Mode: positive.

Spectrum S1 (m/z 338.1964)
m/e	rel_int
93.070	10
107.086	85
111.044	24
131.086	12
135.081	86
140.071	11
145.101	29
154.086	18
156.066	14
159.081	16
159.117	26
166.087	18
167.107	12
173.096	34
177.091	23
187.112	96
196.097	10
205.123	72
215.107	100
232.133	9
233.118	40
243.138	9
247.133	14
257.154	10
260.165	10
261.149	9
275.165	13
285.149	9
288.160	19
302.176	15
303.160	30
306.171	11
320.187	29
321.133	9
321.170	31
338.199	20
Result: Ion formula C18H28NO5+; adduct and structure open. Confidence 0.99. Retention 437 s.
Peaks:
338.199 C18H28NO5+ precursor
321.170 C18H25O5+ (loss of NH3)
306.171 C17H24NO4+ (loss of CH4O)
303.160 C18H23O4+ (loss of H2O + NH3)
302.176 C18H24NO3+ (loss of 2 H2O)
288.160 C17H22NO3+ (loss of CH6O2)
285.149 C18H21O3+ (loss of 2 H2O + NH3)
275.165 C17H23O3+ (loss of CH5NO2)
261.149 C16H21O3+ (loss of C2H7NO2)
260.165 C16H22NO2+ (loss of C2H6O3)
257.154 C17H21O2+ (loss of CH7NO3)
247.133 C15H19O3+ (loss of C3H9NO2)
243.138 C16H19O2+ (loss of C2H9NO3)
233.118 C14H17O3+
232.133 C14H18NO2+
205.123 C13H17O2+
196.097 C10H14NO3+
187.112 C13H15O+
177.091 C11H13O2+
173.096 C12H13O+
167.107 C10H15O2+
166.087 C9H12NO2+
159.117 C12H15+
159.081 C11H11O+
156.066 C7H10NO3+
154.086 C8H12NO2+
145.101 C11H13+
140.071 C7H10NO2+
135.081 C9H11O+
131.086 C10H11+
111.044 C6H7O2+
107.086 C8H11+
93.070 C7H9+

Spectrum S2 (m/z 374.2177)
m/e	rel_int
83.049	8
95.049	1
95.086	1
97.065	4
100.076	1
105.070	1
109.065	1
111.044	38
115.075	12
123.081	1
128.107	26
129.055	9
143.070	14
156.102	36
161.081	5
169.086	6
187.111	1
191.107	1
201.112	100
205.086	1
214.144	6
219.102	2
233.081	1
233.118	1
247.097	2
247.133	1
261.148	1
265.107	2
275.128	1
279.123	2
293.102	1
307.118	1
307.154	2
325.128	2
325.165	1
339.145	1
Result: Best ion formula, uncertain: C18H32NO7+. Confidence 0.84. Retention 448 s.
Peaks:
214.144 C11H20NO3+
201.112 C10H17O4+
169.086 C9H13O3+
161.081 C7H13O4+
156.102 C8H14NO2+
143.070 C7H11O3+
129.055 C6H9O3+
128.107 C7H14NO+
115.075 C6H11O2+
111.044 C6H7O2+
97.065 C6H9O+
83.049 C5H7O+

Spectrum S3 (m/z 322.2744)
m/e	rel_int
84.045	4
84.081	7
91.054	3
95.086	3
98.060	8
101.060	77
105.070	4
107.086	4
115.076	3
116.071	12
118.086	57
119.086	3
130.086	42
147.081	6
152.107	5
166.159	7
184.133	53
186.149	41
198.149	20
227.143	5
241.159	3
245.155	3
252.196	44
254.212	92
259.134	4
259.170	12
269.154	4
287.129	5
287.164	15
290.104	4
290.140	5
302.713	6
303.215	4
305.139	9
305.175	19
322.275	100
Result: Ion C20H36NO2+, likely [M+H]+ of C20H35NO2; structure open. Confidence 0.88. Retention 449 s.
Peaks:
322.275 C20H36NO2+ precursor
254.212 C15H28NO2+ (loss of C5H8)
252.196 C15H26NO2+ (loss of C5H10)
198.149 C11H20NO2+
186.149 C10H20NO2+
184.133 C10H18NO2+
166.159 C11H20N+
152.107 C9H14NO+
147.081 C10H11O+
130.086 C6H12NO2+
118.086 C5H12NO2+
116.071 C5H10NO2+
107.086 C8H11+
105.070 C8H9+
101.060 C5H9O2+
98.060 C5H8NO+
84.081 C5H10N+

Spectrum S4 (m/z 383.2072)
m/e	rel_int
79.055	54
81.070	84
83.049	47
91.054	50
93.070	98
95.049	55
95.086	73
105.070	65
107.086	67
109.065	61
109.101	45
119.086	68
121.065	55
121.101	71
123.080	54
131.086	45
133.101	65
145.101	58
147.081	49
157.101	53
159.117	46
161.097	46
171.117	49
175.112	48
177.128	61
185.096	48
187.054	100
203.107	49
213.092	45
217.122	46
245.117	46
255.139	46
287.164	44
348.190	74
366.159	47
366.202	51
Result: Best ion formula, uncertain: C20H31O7+. Another ion of the same compound would help confirm this. Confidence 0.64. Retention 458 s.
Peaks:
287.164 C18H23O3+ (loss of C2H8O4)
255.139 C17H19O2+
217.122 C14H17O2+
203.107 C13H15O2+
185.096 C13H13O+
177.128 C12H17O+
175.112 C12H15O+
171.117 C13H15+
161.097 C11H13O+
159.117 C12H15+
157.101 C12H13+
147.081 C10H11O+
145.101 C11H13+
133.101 C10H13+
131.086 C10H11+
123.080 C8H11O+
121.101 C9H13+
121.065 C8H9O+
119.086 C9H11+
109.101 C8H13+
109.065 C7H9O+
107.086 C8H11+
105.070 C8H9+
95.086 C7H11+
95.049 C6H7O+
93.070 C7H9+
91.054 C7H7+
83.049 C5H7O+
81.070 C6H9+
79.055 C6H7+

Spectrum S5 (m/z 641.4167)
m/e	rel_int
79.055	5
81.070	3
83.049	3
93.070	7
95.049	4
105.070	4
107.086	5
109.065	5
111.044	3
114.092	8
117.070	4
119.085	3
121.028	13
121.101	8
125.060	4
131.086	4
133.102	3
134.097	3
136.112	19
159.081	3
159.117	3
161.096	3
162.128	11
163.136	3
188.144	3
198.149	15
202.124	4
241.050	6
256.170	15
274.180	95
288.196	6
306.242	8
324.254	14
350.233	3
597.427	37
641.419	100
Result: Best ion formula, uncertain: C37H57N2O7+. Confidence 0.88. Retention 465 s.
Peaks:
641.419 C37H57N2O7+ precursor
597.427 C36H57N2O5+ (loss of CO2)
324.254 C19H34NO3+
306.242 C19H32NO2+
288.196 C18H26NO2+
274.180 C17H24NO2+
256.170 C17H22NO+
241.050 C14H9O4+
198.149 C11H20NO2+
162.128 C11H16N+
136.112 C9H14N+
121.101 C9H13+
121.028 C7H5O2+
117.070 C9H9+
114.092 C6H12NO+
109.065 C7H9O+
107.086 C8H11+
95.049 C6H7O+
93.070 C7H9+
79.055 C6H7+

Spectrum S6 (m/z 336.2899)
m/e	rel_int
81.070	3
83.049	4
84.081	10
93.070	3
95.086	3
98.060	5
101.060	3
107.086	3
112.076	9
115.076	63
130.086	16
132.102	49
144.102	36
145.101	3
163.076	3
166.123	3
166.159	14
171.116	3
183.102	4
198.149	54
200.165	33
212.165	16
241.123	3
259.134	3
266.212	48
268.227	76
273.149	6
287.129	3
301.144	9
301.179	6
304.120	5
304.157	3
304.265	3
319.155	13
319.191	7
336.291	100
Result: Ion C21H38NO2+, likely [M+H]+ of C21H37NO2; structure open. Confidence 0.71. Retention 468 s.
Peaks:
336.291 C21H38NO2+ precursor
304.265 C20H34NO+ (loss of CH4O)
268.227 C16H30NO2+ (loss of C5H8)
266.212 C16H28NO2+ (loss of C5H10)
212.165 C12H22NO2+
200.165 C11H22NO2+
198.149 C11H20NO2+
166.159 C11H20N+
144.102 C7H14NO2+
132.102 C6H14NO2+
130.086 C6H12NO2+
115.076 C6H11O2+
112.076 C6H10NO+
101.060 C5H9O2+
98.060 C5H8NO+
93.070 C7H9+
84.081 C5H10N+
83.049 C5H7O+

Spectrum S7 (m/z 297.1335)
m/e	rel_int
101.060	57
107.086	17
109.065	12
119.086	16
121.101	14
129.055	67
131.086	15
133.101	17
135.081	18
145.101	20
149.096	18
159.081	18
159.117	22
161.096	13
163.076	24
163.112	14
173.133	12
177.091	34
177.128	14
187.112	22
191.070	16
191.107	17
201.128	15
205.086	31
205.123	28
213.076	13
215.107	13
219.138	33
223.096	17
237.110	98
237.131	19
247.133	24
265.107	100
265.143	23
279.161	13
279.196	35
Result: Ion C15H21O6+, likely [M+H]+ of C15H20O6; structure open. Confidence 0.83. Retention 474 s.
Peaks:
265.107 C14H17O5+ (loss of CH4O)
219.138 C14H19O2+ (loss of CH2O4)
215.107 C14H15O2+ (loss of CH6O4)
213.076 C10H13O5+ (loss of C5H8O)
205.123 C13H17O2+ (loss of C2H4O4)
205.086 C12H13O3+ (loss of C3H8O3)
201.128 C14H17O+ (loss of CH4O5)
191.107 C12H15O2+
191.070 C11H11O3+
187.112 C13H15O+
177.128 C12H17O+
177.091 C11H13O2+
173.133 C13H17+
163.112 C11H15O+
163.076 C10H11O2+
161.096 C11H13O+
159.117 C12H15+
159.081 C11H11O+
149.096 C10H13O+
145.101 C11H13+
135.081 C9H11O+
133.101 C10H13+
131.086 C10H11+
129.055 C6H9O3+
121.101 C9H13+
119.086 C9H11+
109.065 C7H9O+
107.086 C8H11+
101.060 C5H9O2+

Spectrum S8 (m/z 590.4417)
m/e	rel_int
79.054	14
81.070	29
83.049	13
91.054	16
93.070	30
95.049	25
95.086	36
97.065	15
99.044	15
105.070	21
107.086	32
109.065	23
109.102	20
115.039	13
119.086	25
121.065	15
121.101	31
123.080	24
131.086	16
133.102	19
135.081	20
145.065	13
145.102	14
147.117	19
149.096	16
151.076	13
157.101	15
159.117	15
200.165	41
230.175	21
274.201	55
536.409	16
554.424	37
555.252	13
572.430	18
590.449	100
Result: Neutral losses: H2O to 572.430, 3 H2O to 536.409. Fragments with one fitting formula: 159.117 C12H15+, 157.101 C12H13+, 151.076 C9H11O2+, 149.096 C10H13O+, 147.117 C11H15+, 145.102 C11H13+, 135.081 C9H11O+, 133.102 C10H13+, 131.086 C10H11+, 123.080 C8H11O+, 121.101 C9H13+, 121.065 C8H9O+, 119.086 C9H11+, 115.039 C5H7O3+, 109.102 C8H13+, 109.065 C7H9O+, 107.086 C8H11+, 105.070 C8H9+, 99.044 C5H7O2+, 97.065 C6H9O+, 95.086 C7H11+, 95.049 C6H7O+, 93.070 C7H9+, 91.054 C7H7+, 83.049 C5H7O+, 81.070 C6H9+, 79.054 C6H7+. Formula: undetermined. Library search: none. Retention 475 s.

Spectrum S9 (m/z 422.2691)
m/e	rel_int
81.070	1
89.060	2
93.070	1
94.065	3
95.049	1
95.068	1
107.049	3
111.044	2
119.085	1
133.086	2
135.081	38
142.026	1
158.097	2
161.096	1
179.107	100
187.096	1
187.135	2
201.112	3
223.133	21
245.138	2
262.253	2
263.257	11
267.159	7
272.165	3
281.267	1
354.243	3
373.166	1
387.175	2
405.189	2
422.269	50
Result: Best ion formula, uncertain: C27H36NO3+. Confidence 0.55. Retention 488 s.
Peaks:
422.269 C27H36NO3+ precursor
223.133 C13H19O3+
179.107 C11H15O2+
135.081 C9H11O+

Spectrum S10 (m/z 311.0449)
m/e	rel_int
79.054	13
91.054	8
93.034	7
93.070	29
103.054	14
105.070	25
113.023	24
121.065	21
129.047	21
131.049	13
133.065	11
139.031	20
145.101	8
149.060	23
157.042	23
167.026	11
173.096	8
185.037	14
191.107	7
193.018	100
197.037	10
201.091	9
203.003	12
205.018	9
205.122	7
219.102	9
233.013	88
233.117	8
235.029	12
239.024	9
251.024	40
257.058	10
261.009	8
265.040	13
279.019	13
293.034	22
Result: Ion C12H17Cl2O5+, likely [M+H]+ of C12H16Cl2O5; structure open. Confidence 0.84. Retention 489 s.
Peaks:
293.034 C12H15Cl2O4+ (loss of H2O)
279.019 C11H13Cl2O4+ (loss of CH4O)
265.040 C11H15Cl2O3+ (loss of CH2O2)
261.009 C11H11Cl2O3+ (loss of CH6O2)
257.058 C12H14ClO4+ (loss of H3ClO)
251.024 C10H13Cl2O3+ (loss of C2H4O2)
239.024 C9H13Cl2O3+ (loss of C3H4O2)
235.029 C10H13Cl2O2+ (loss of C2H4O3)
233.013 C10H11Cl2O2+ (loss of C2H6O3)
205.018 C9H11Cl2O+
203.003 C9H9Cl2O+
197.037 C10H10ClO2+
193.018 C8H11Cl2O+
191.107 C12H15O2+
185.037 C9H10ClO2+
167.026 C9H8ClO+
157.042 C8H10ClO+
149.060 C9H9O2+
145.101 C11H13+
139.031 C8H8Cl+
133.065 C9H9O+
131.049 C9H7O+
129.047 C7H10Cl+
121.065 C8H9O+
113.023 C5H5O3+
105.070 C8H9+
103.054 C8H7+
93.070 C7H9+
93.034 C6H5O+
91.054 C7H7+
79.054 C6H7+

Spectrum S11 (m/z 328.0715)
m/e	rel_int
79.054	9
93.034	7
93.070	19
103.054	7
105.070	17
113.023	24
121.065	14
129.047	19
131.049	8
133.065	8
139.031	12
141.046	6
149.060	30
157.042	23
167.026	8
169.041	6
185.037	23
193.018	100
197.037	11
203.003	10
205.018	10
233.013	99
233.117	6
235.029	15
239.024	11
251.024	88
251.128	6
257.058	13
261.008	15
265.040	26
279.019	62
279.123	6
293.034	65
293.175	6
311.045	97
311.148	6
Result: Likely metal adduct ion. Confidence 0.64. Retention 489 s.

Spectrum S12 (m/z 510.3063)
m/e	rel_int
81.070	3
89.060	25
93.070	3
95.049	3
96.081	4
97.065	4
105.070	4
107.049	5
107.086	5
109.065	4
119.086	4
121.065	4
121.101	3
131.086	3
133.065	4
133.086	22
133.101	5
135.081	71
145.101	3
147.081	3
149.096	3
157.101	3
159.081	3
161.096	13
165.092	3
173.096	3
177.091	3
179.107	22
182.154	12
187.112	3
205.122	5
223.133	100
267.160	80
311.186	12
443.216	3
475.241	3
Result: [M+NH4]+ of C27H40O8; a weak lead is CC(C)(c1ccc(OCCOCCOCCO)cc1)c1ccc(OCCOCCOCCO)cc1 or something close to it. Confidence 0.51. Retention 496 s.
Possible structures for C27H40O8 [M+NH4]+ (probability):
35% CC(C)(c1ccc(OCCOCCOCCO)cc1)c1ccc(OCCOCCOCCO)cc1
65% something else
Peaks:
311.186 C17H27O5+
267.160 C15H23O4+
223.133 C13H19O3+
205.122 C13H17O2+
182.154 C11H20NO+
179.107 C11H15O2+
161.096 C11H13O+
135.081 C9H11O+
133.101 C10H13+
107.086 C8H11+
107.049 C7H7O+

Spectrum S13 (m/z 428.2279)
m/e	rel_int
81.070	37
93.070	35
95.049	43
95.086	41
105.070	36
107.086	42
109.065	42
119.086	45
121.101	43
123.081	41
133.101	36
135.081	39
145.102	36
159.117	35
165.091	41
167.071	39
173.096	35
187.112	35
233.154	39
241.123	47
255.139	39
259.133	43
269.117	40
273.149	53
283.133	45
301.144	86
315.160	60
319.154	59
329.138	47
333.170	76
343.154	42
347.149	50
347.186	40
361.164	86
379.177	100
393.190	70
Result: Ion C21H34NO8+, likely [M+NH4]+ of C21H30O8; structure open. Confidence 0.95. Retention 508 s.
Peaks:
393.190 C21H29O7+ (loss of H2O + NH3)
361.164 C20H25O6+ (loss of CH9NO2)
347.186 C20H27O5+ (loss of CH7NO3)
347.149 C19H23O6+ (loss of C2H11NO2)
343.154 C20H23O5+ (loss of CH11NO3)
333.170 C19H25O5+ (loss of C2H9NO3)
329.138 C19H21O5+ (loss of C2H13NO3)
319.154 C18H23O5+
315.160 C19H23O4+
301.144 C18H21O4+
283.133 C18H19O3+
233.154 C15H21O2+
187.112 C13H15O+
173.096 C12H13O+
167.071 C9H11O3+
165.091 C10H13O2+
159.117 C12H15+
145.102 C11H13+
135.081 C9H11O+
133.101 C10H13+
123.081 C8H11O+
121.101 C9H13+
119.086 C9H11+
109.065 C7H9O+
107.086 C8H11+
105.070 C8H9+
95.086 C7H11+
95.049 C6H7O+
93.070 C7H9+
81.070 C6H9+

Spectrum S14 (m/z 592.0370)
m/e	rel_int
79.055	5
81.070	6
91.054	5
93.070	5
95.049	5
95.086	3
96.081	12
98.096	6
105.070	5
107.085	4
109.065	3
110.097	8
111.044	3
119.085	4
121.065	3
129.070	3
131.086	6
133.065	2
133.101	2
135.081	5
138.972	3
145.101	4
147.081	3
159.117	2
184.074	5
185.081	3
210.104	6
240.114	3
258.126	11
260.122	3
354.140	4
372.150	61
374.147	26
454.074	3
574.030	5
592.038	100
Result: Fragments with one fitting formula: 145.101 C11H13+, 135.081 C9H11O+, 131.086 C10H11+, 129.070 C10H9+, 119.085 C9H11+, 111.044 C6H7O2+, 110.097 C7H12N+, 109.065 C7H9O+, 107.085 C8H11+, 105.070 C8H9+, 98.096 C6H12N+, 96.081 C6H10N+, 95.049 C6H7O+, 93.070 C7H9+, 91.054 C7H7+, 81.070 C6H9+, 79.055 C6H7+. Formula: undetermined. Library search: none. Retention 509 s.

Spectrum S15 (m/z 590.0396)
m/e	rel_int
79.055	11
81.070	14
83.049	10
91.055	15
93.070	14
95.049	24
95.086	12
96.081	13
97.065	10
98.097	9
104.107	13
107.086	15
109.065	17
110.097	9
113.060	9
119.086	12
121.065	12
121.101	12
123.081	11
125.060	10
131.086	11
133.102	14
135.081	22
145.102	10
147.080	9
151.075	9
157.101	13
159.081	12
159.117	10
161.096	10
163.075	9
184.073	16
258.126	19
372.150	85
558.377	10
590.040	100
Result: Fragments with one fitting formula: 159.117 C12H15+, 157.101 C12H13+, 151.075 C9H11O2+, 145.102 C11H13+, 135.081 C9H11O+, 133.102 C10H13+, 131.086 C10H11+, 125.060 C7H9O2+, 123.081 C8H11O+, 121.101 C9H13+, 121.065 C8H9O+, 119.086 C9H11+, 113.060 C6H9O2+, 110.097 C7H12N+, 109.065 C7H9O+, 107.086 C8H11+, 104.107 C5H14NO+, 98.097 C6H12N+, 97.065 C6H9O+, 96.081 C6H10N+, 95.086 C7H11+, 95.049 C6H7O+, 93.070 C7H9+, 91.055 C7H7+, 83.049 C5H7O+, 81.070 C6H9+, 79.055 C6H7+. Formula: undetermined. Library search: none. Retention 510 s.

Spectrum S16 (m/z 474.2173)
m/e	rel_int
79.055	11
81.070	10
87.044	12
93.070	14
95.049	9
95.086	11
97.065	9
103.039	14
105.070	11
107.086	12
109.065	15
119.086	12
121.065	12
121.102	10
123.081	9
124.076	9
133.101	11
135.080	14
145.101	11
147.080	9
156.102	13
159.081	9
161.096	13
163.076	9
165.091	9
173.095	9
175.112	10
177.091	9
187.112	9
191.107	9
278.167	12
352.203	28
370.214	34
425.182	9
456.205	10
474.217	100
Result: Ranked ion formulas (unconfirmed): C22H38NO6P2+ 0.85. If right, neutral C22H37NO6P2, [M+H]+. Under C22H38NO6P2+: main product ions: 352.203 C19H31NO3P+, 191.107 C12H15O2+, 187.112 C13H15O+, 177.091 C11H13O2+, 175.112 C12H15O+, 173.095 C12H13O+, 165.091 C10H13O2+, 163.076 C10H11O2+, 161.096 C11H13O+, 159.081 C11H11O+, 156.102 C8H14NO2+, 147.080 C10H11O+, 145.101 C11H13+, 135.080 C9H11O+, 133.101 C10H13+, 124.076 C7H10NO+, 123.081 C8H11O+, 121.102 C9H13+, 121.065 C8H9O+, 119.086 C9H11+, 109.065 C7H9O+, 107.086 C8H11+, 105.070 C8H9+, 103.039 C4H7O3+, 97.065 C6H9O+, 95.086 C7H11+, 95.049 C6H7O+, 93.070 C7H9+, 87.044 C4H7O2+, 81.070 C6H9+, 79.055 C6H7+. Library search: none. Retention 514 s.

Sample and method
Source given for the study: Ocean Environmental Samples
Acquired on: Q Exactive
Method: Q Exactive LC-MS
Project: 220420 PlumesBlooms EnvMetabOrbi
Keywords: Ocean
MassIVE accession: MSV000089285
